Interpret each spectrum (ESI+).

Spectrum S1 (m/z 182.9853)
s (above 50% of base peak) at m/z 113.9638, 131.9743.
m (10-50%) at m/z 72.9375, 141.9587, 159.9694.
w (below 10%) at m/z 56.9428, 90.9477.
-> Likely inorganic or metal-containing ion. Confidence 0.80. Retention time: 505 s.

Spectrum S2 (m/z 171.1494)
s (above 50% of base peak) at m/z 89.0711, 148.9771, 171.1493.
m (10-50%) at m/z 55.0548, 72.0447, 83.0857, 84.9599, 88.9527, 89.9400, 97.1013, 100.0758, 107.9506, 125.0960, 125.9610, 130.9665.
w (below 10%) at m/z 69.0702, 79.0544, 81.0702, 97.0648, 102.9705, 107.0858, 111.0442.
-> Ion formula probably C9H19N2O+. Retention time: 507 s.

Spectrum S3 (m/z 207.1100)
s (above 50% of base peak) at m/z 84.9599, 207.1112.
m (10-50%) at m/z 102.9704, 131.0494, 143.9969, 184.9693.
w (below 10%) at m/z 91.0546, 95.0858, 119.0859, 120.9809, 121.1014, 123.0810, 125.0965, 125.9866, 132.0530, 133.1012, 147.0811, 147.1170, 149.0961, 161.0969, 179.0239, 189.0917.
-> Ion formula probably C9H16N2NaO2+. This ion alone may not settle the call. Much of the strong signal is not assigned to this ion. Retention time: 509 s.

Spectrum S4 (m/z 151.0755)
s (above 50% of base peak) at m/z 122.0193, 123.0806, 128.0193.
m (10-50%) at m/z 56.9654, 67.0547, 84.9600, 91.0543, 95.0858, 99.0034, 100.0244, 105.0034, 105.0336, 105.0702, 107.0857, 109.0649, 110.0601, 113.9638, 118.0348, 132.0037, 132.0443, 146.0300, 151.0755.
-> Composition C9H11O2+; not identified further. Possibly formed in the source. Much of the strong signal is not assigned to this ion. Retention time: 510 s.

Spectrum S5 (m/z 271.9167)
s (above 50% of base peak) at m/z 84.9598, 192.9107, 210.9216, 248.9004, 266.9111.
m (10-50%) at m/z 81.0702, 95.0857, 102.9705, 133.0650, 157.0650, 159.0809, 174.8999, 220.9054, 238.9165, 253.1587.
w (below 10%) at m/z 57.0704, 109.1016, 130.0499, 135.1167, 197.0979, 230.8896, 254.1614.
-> Likely inorganic or metal-containing ion. Confidence 0.80. Retention time: 510 s.

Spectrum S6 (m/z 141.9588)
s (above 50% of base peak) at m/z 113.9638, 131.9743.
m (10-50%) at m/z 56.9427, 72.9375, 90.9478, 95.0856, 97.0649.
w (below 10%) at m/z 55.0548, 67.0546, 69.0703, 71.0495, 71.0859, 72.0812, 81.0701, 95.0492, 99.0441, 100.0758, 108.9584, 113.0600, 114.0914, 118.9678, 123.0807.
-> Likely inorganic or metal-containing ion. Confidence 0.80. Retention time: 513 s.

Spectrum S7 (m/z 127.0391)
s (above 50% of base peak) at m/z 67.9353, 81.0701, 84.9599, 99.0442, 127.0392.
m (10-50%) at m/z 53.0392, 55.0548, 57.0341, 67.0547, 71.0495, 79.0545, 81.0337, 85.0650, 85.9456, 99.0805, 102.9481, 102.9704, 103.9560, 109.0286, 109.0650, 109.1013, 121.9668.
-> Composition C6H7O3+; not identified further. A better scan would help confirm this. Much of the strong signal is not assigned to this ion. Retention time: 514 s.

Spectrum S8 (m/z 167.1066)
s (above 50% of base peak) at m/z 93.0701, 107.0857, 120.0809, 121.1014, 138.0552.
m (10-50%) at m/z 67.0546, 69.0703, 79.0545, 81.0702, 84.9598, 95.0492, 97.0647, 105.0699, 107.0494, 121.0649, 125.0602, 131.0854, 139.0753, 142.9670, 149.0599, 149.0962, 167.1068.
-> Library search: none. Candidate ion formulas, none certain: C10H15O2+ (74% of fragment height). Assuming C10H15O2+: main product ions: 149.0962 C10H13O+, 139.0753 C8H11O2+, 131.0854 C10H11+, 125.0602 C7H9O2+, 121.1014 C9H13+, 121.0649 C8H9O+, 107.0857 C8H11+, 107.0494 C7H7O+, 105.0699 C8H9+, 97.0647 C6H9O+, 95.0492 C6H7O+, 93.0701 C7H9+, 81.0702 C6H9+, 79.0545 C6H7+, 69.0703 C5H9+, 67.0546 C5H7+. Neutral losses: H2O to 149.0962, CH2O2 to 121.1014, C2H6O to 121.0649, C2H4O2 to 107.0857. Retention time: 515 s.

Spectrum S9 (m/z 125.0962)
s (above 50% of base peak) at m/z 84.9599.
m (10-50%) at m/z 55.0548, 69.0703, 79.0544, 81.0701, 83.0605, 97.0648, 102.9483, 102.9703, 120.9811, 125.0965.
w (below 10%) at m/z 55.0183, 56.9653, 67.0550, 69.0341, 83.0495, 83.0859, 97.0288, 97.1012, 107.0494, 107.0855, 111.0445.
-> Composition C8H13O+; not identified further. Much of the strong signal is not assigned to this ion. Retention time: 516 s.

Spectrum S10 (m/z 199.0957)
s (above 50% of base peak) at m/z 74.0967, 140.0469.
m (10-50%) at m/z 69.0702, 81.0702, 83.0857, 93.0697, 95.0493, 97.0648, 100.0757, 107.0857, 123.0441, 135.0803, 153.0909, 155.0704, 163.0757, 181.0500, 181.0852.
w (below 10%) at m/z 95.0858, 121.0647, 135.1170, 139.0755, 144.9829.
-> C10H15O4+; most likely C10H14O4 as [M+H]+. No structure assigned. Confidence 0.79. Retention time: 516 s.
Peak assignments: 181.0852 = C10H13O3+ loss of H2O | 163.0757 = C10H11O2+ loss of 2 H2O | 155.0704 = C8H11O3+ loss of C2H4O | 153.0909 = C9H13O2+ loss of CH2O2 | 140.0469 = C7H8O3+• | 139.0755 = C8H11O2+ loss of C2H4O2 | 135.0803 = C9H11O+ loss of CH2O2 + H2O | 123.0441 = C7H7O2+ loss of C3H8O2 | 121.0647 = C8H9O+ loss of C2H6O3 | 107.0857 = C8H11+ loss of C2H4O4 | 97.0648 = C6H9O+ | 95.0858 = C7H11+ | 95.0493 = C6H7O+ | 93.0697 = C7H9+ | 83.0857 = C6H11+ | 81.0702 = C6H9+ | 69.0702 = C5H9+

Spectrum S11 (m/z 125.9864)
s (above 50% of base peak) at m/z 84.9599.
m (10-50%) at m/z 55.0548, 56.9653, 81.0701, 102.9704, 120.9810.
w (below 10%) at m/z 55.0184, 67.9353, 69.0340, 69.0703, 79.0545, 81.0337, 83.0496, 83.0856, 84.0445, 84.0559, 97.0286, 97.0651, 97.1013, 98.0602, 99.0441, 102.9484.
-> Likely inorganic or metal-containing ion. A better scan would help confirm this. Confidence 0.78. Retention time: 519 s.

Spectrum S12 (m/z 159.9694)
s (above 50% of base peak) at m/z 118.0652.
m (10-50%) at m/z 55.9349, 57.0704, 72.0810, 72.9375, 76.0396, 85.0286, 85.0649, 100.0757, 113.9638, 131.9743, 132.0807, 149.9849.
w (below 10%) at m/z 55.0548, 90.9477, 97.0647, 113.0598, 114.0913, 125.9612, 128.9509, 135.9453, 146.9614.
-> Likely iron adduct ion: FeC3H6NO3+. Confidence 0.97. Retention time: 520 s.

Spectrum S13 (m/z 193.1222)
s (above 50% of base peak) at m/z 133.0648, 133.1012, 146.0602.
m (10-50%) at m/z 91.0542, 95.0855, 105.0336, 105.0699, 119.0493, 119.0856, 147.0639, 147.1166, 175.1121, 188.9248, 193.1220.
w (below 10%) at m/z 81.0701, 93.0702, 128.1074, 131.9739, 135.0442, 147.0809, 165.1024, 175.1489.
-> Composition C12H17O2+; not identified further. Confidence 1.00. Retention time: 520 s.
Possible structures (probability): 0.27 Jasmonic acid, CCC=CCC1C(=O)CCC1CC(=O)O as [M+H-H2O]+ | 0.08 CC1(C)C2CC=C(C=CC(=O)O)C1C2 as [M+H]+ | 0.65 something else
Peak assignments: 193.1220 = C12H17O2+ (precursor) | 175.1121 = C12H15O+ loss of H2O | 147.1166 = C11H15+ loss of CH2O2 | 147.0809 = C10H11O+ loss of C2H6O | 135.0442 = C8H7O2+ loss of C4H10 | 133.1012 = C10H13+ loss of C2H4O2 | 133.0648 = C9H9O+ loss of C3H8O | 119.0856 = C9H11+ loss of C3H6O2 | 119.0493 = C8H7O+ loss of C4H10O | 105.0699 = C8H9+ loss of C4H8O2 | 105.0336 = C7H5O+ loss of C5H12O | 95.0855 = C7H11+ loss of C5H6O2 | 93.0702 = C7H9+ | 91.0542 = C7H7+ | 81.0701 = C6H9+

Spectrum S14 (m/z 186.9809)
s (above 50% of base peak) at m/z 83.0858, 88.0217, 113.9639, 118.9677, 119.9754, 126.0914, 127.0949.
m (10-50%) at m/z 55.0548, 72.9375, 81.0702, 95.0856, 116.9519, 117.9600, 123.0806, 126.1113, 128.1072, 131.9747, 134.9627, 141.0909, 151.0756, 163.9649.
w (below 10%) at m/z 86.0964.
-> Likely inorganic or metal-containing ion. A better scan would help confirm this. Confidence 0.78. Retention time: 523 s.

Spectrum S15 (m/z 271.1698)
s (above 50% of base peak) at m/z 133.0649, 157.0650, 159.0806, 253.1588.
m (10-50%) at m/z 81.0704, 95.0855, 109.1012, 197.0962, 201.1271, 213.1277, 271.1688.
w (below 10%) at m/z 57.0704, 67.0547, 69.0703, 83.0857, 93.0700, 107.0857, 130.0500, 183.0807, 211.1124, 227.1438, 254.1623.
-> Likely Estrone, CC12CCC3c4ccc(O)cc4CCC3C1CCC2=O or a close isomer (C18H22O2, [M+H]+). Class: Steroids and steroid derivatives. Confidence 0.80. Retention time: 524 s.
Possible structures for C18H22O2 [M+H]+ (probability): 0.26 Estrone, CC12CCC3c4ccc(O)cc4CCC3C1CCC2=O | 0.05 CC12CCC(=O)C1C1CCc3cc(O)ccc3C1CC2 | 0.03 CC12CCC3c4ccc(O)cc4CCC3C1CC(=O)C2 | 0.03 CC12CCC3c4ccc(O)cc4CCC3C1CC1OC12 | 0.63 something else
Peak assignments: 271.1688 = C18H23O2+ (precursor) | 253.1588 = C18H21O+ loss of H2O | 227.1438 = C16H19O+ loss of C2H4O | 213.1277 = C15H17O+ loss of C3H6O | 211.1124 = C15H15O+ loss of C3H8O | 201.1271 = C14H17O+ loss of C4H6O | 197.0962 = C14H13O+ loss of C4H10O | 183.0807 = C13H11O+ loss of C5H12O | 159.0806 = C11H11O+ | 157.0650 = C11H9O+ | 133.0649 = C9H9O+ | 109.1012 = C8H13+ | 107.0857 = C8H11+ | 95.0855 = C7H11+ | 93.0700 = C7H9+ | 83.0857 = C6H11+ | 81.0704 = C6H9+ | 69.0703 = C5H9+ | 67.0547 = C5H7+ | 57.0704 = C4H9+

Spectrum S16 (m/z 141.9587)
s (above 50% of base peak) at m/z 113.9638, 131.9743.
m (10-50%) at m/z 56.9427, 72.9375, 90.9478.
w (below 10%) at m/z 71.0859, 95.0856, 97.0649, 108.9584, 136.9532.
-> Likely inorganic or metal-containing ion. Confidence 0.80. Retention time: 524 s.

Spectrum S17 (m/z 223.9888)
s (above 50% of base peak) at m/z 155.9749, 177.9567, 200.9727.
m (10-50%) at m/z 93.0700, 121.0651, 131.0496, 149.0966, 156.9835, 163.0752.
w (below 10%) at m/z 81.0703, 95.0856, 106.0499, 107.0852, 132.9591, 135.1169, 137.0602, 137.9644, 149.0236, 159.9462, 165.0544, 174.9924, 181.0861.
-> Likely inorganic or metal-containing ion. Confidence 0.80. Retention time: 524 s.

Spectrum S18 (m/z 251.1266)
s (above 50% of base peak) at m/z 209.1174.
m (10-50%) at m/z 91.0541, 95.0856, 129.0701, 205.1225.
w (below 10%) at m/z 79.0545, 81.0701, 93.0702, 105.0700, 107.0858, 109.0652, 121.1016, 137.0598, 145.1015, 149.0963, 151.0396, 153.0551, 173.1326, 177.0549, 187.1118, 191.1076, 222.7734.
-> C14H19O4+; most likely C14H18O4 as [M+H]+. No structure assigned. A better scan would help confirm this. Confidence 0.70. Retention time: 524 s.
Peak assignments: 209.1174 = C12H17O3+ loss of C2H2O | 205.1225 = C13H17O2+ loss of CH2O2 | 191.1076 = C12H15O2+ loss of C2H4O2 | 187.1118 = C13H15O+ loss of CH2O2 + H2O | 177.0549 = C10H9O3+ loss of C4H10O | 173.1326 = C13H17+ loss of CH2O4 | 153.0551 = C8H9O3+ loss of C6H10O | 151.0396 = C8H7O3+ | 149.0963 = C10H13O+ | 145.1015 = C11H13+ | 137.0598 = C8H9O2+ | 129.0701 = C10H9+ | 121.1016 = C9H13+ | 109.0652 = C7H9O+ | 107.0858 = C8H11+ | 105.0700 = C8H9+ | 95.0856 = C7H11+ | 93.0702 = C7H9+ | 91.0541 = C7H7+ | 81.0701 = C6H9+ | 79.0545 = C6H7+

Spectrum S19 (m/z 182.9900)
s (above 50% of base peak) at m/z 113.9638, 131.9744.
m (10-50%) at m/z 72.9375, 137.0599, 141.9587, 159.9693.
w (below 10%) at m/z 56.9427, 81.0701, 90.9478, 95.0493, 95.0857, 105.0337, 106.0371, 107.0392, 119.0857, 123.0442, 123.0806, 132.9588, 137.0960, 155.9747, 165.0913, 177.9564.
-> Likely inorganic or metal-containing ion. A better scan would help confirm this. Confidence 0.78. Retention time: 526 s.

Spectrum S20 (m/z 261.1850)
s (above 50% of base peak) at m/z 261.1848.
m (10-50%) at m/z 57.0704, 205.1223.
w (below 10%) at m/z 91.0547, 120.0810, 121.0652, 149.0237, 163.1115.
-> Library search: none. Formula: undetermined. Neutral losses: C4H8 to 205.1223. Small ions: 121.0652 C8H9O+, 91.0547 C7H7+, 57.0704 C4H9+. Possible markers: 91.0547 (benzyl or tropylium). Retention time: 528 s.

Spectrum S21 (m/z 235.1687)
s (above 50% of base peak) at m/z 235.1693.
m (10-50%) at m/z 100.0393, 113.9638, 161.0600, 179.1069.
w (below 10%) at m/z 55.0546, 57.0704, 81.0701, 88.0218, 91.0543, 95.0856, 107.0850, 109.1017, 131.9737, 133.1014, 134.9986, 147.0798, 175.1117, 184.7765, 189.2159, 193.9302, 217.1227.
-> C15H23O2+; most likely C15H22O2 as [M+H]+. No structure assigned. Retention time: 529 s.

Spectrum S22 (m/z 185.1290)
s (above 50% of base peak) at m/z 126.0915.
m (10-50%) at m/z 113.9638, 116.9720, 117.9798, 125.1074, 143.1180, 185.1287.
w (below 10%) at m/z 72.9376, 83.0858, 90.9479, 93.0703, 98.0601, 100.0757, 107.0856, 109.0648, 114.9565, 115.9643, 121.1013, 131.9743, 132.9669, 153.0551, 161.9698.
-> C9H17N2O2+; most likely C9H16N2O2 as [M+H]+. No structure assigned. Confidence 0.86. Retention time: 530 s.
Peak assignments: 185.1287 = C9H17N2O2+ (precursor) | 143.1180 = C7H15N2O+ loss of C2H2O | 126.0915 = C7H12NO+ loss of C2H5NO | 125.1074 = C7H13N2+ loss of C2H4O2 | 100.0757 = C5H10NO+ loss of C4H7NO | 98.0601 = C5H8NO+ loss of C4H9NO | 83.0858 = C6H11+

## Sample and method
Species: Homo sapiens
Acquired on: Q Exactive
Sample metadata: extract: methanol; clinical group: healthy; method: C18 positive ESI, Q Exactive; material: urine
Title: Amerindians UrbanizationGradient
Repository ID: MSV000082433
